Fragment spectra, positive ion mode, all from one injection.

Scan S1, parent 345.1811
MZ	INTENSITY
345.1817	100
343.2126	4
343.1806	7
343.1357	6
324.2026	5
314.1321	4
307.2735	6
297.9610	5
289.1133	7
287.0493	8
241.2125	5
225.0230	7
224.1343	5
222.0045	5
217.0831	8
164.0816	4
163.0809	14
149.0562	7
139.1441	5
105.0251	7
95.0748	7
Best ion formula, uncertain: C19H25N2O4+. This scan alone may not settle the call. Observed at 4.4 min.

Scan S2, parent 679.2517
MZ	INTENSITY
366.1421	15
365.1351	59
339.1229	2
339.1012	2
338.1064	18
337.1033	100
Best ion formula, uncertain: C38H40NaO10+. Another ion of the same compound would help confirm this. Estimated probability 0.56. Observed at 4.5 min.

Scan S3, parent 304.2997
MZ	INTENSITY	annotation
304.3002	100	precursor
268.1650	1
251.1705	1
215.1611	1
215.1093	2
213.2482	1
212.2359	15	C14H30N+ (C7H8 lost)
212.1513	1
190.9348	2
189.1577	1
147.9520	1
95.0824	2
91.0488	3
Tentatively Benzododecinium, CCCCCCCCCCCC[N+](C)(C)Cc1ccccc1 or a related isomer (C21H38N, [M]+). Likely class: Benzene and substituted derivatives. Estimated probability 0.67. Observed at 4.5 min.
Candidates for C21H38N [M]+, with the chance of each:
- Benzododecinium, CCCCCCCCCCCC[N+](C)(C)Cc1ccccc1 0.67
- benzyl-decyl-diethylazanium, CCCCCCCCCC[N+](CC)(CC)Cc1ccccc1 0.04
- none of these 0.29

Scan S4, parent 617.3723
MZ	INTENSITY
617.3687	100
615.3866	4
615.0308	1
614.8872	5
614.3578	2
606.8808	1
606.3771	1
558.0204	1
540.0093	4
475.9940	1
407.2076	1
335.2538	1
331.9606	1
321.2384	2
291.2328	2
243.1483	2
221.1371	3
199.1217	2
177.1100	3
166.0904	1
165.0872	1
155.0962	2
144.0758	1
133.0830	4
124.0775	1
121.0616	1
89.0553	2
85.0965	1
Best ion formula, uncertain: C28H57O14+. This scan alone may not settle the call. Observed at 4.6 min.

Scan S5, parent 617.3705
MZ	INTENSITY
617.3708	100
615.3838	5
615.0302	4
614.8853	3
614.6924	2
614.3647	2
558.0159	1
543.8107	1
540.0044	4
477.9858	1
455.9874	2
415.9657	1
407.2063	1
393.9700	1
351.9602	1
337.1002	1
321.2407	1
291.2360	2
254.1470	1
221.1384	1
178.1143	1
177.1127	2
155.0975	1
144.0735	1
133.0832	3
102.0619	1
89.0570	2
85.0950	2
Best ion formula, uncertain: C28H57O14+. This scan alone may not settle the call. Observed at 4.7 min.

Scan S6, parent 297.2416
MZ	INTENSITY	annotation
280.2358	5
279.2332	35	C18H31O2+ (H2O lost)
261.2200	6	C18H29O+ (2 H2O lost)
252.2394	11
251.2365	51	C17H31O+ (CH2O2 lost)
251.2045	3
233.2297	3
184.1394	14
183.1355	100	C11H19O2+ (C7H14O lost)
181.1547	3
170.1608	3
169.1553	26
169.1214	7	C10H17O2+ (C8H16O lost)
159.1142	3
155.1420	2
153.1252	11	C10H17O+ (C8H16O2 lost)
151.1442	3
141.1239	8
137.1306	4
135.1124	4
133.1010	3
127.1064	5
123.1123	4
121.0972	3
109.0974	6
95.0804	8
81.0666	2
Likely formula C18H32O3 ([M+H]+, ion C18H33O3+). Estimated probability 0.89. Observed at 4.7 min.

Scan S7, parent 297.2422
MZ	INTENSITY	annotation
297.2411	30	precursor
280.2334	24
279.2325	70	C18H31O2+ (H2O lost)
262.2218	5
261.2217	17	C18H29O+ (2 H2O lost)
252.2410	9
251.2358	42	C17H31O+ (CH2O2 lost)
233.2224	16
184.1389	9
183.1361	100	C11H19O2+ (C7H14O lost)
181.1157	4
177.1230	5
169.1574	26	C11H21O+ (C7H12O2 lost)
167.1023	4
163.1075	4
161.1284	5
153.1246	59
153.0899	5	C9H13O2+ (C9H20O lost)
151.1480	5	C11H19+ (C7H14O3 lost)
149.1270	4
141.1242	11
139.1106	3
137.1304	5	C10H17+ (C8H16O3 lost)
135.1130	19
123.1132	9
121.0986	4
109.0985	4
95.0808	13
Likely formula C18H32O3 ([M+H]+, ion C18H33O3+). Estimated probability 0.85. Observed at 4.7 min.

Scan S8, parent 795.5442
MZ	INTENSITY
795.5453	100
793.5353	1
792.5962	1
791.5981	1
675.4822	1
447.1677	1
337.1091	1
Best ion formula, uncertain: C39H80NaO14+. Another ion of the same compound would help confirm this. Observed at 4.8 min.

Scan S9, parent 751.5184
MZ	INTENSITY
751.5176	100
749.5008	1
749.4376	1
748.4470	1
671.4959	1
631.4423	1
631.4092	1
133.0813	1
The ion is C37H76NaO13+. Another ion of the same compound would help confirm this. Observed at 4.8 min.

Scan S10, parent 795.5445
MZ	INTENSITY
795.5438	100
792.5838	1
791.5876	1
Best ion formula, uncertain: C39H80NaO14+. Another ion of the same compound would help confirm this. Observed at 4.8 min.

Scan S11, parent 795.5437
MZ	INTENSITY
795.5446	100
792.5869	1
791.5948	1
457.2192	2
Best ion formula, uncertain: C39H80NaO14+. Another ion of the same compound would help confirm this. Observed at 4.8 min.

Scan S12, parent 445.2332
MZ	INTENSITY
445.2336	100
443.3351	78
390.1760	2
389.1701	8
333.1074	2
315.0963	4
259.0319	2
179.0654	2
Best ion formula, uncertain: C20H39NaO7P+. Observed at 4.9 min.

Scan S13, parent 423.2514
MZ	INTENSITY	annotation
423.2515	18	precursor
421.3527	3
368.1885	2
367.1883	16	C16H32O7P+ (C4H8 lost)
349.1770	8	C16H30O6P+ (C4H10O lost)
311.1246	16	C12H24O7P+ (C8H16 lost)
294.1180	2
293.1149	17	C12H22O6P+ (C8H18O lost)
255.0617	5	C8H16O7P+ (C12H24 lost)
239.1466	3
238.0540	2
237.0511	33	C8H14O6P+ (C12H26O lost)
198.9981	20	C4H8O7P+
181.9903	2
180.9875	100	C4H6O6P+
162.9767	9	C4H4O5P+
152.9924	7	C3H6O5P+
134.9811	6
89.0558	2
[M+H]+ of C20H39O7P, probably dibutyl 2-dibutoxyphosphorylbutanedioate, CCCCOC(=O)CC(C(=O)OCCCC)P(=O)(OCCCC)OCCCC. Estimated probability 0.76. Observed at 4.9 min.
Candidates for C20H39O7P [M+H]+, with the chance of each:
- dibutyl 2-dibutoxyphosphorylbutanedioate, CCCCOC(=O)CC(C(=O)OCCCC)P(=O)(OCCCC)OCCCC 0.76
- none of these 0.24

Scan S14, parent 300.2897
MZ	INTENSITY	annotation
300.2893	100	precursor
298.3454	3
284.2724	2
283.2634	13	C18H35O2+ (NH3 lost)
282.2789	7	C18H36NO+ (H2O lost)
281.2501	1
264.2385	1
263.2358	1
253.2553	1
245.2259	1
240.2407	1
239.2314	3
221.2272	1	C16H29+ (C2H9NO2 lost)
175.1465	1
161.1265	1
145.0763	1
141.1628	1	C10H21+ (C8H17NO2 lost)
123.1107	1
121.0972	1
111.1131	1
109.0918	1
99.1150	1	C7H15+
97.0993	1	C7H13+
95.0809	2
85.0964	1
83.0792	2
82.0684	1
81.0666	1
Tentatively Palmitoylethanolamide, CCCCCCCCCCCCCCCC(=O)NCCO or a related isomer (C18H37NO2, [M+H]+). Estimated probability 0.56. Observed at 5.0 min.

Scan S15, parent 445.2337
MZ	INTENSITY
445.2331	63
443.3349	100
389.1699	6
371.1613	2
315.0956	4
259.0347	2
Best ion formula, uncertain: C20H39NaO7P+. Much of the strong signal is not assigned to this ion. Observed at 5.0 min.

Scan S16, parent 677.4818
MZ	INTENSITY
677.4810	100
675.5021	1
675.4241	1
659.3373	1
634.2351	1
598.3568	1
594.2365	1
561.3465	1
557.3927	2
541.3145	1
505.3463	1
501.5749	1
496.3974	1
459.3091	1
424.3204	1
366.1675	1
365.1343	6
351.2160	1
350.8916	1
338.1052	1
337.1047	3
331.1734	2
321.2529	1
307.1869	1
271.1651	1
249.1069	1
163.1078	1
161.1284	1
The ion is C34H70NaO11+. Another ion of the same compound would help confirm this. Observed at 5.0 min.

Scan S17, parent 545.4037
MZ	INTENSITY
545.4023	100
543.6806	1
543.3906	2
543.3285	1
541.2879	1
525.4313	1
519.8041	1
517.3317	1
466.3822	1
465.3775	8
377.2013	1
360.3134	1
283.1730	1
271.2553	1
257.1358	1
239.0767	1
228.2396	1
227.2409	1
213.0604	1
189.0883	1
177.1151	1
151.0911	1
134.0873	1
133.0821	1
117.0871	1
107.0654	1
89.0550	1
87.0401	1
The ion is C28H58NaO8+. Another ion of the same compound would help confirm this. Observed at 5.0 min.

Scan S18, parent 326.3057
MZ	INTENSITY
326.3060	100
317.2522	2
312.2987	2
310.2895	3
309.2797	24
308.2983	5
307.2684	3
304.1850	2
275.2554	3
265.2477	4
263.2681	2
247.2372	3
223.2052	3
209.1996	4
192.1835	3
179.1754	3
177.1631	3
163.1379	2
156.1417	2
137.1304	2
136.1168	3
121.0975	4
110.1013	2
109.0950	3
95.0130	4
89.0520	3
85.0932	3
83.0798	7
The ion is C20H40NO2+. Observed at 5.1 min.

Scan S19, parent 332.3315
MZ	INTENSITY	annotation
332.3309	100	precursor
241.2776	1
240.2670	11	C16H34N+ (C7H8 lost)
91.0482	1
Likely Benzyl-dimethyl-tetradecylammonium, CCCCCCCCCCCCCC[N+](C)(C)Cc1ccccc1 or a close isomer (C23H42N, [M]+). Likely class: Benzene and substituted derivatives. Estimated probability 0.71. Observed at 5.1 min.
Candidates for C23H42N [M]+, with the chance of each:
- Benzyl-dimethyl-tetradecylammonium, CCCCCCCCCCCCCC[N+](C)(C)Cc1ccccc1 0.71
- benzyl-dodecyl-diethylazanium, CCCCCCCCCCCC[N+](CC)(CC)Cc1ccccc1 0.06
- benzyl-decyl-dipropylazanium, CCCCCCCCCC[N+](CCC)(CCC)Cc1ccccc1 0.03
- none of these 0.20

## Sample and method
Organism: Homo sapiens
Instrument: maXis
Study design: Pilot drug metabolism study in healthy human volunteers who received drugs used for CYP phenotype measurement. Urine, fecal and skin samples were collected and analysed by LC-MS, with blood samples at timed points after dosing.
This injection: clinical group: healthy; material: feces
Title: DrugMetabolism
MassIVE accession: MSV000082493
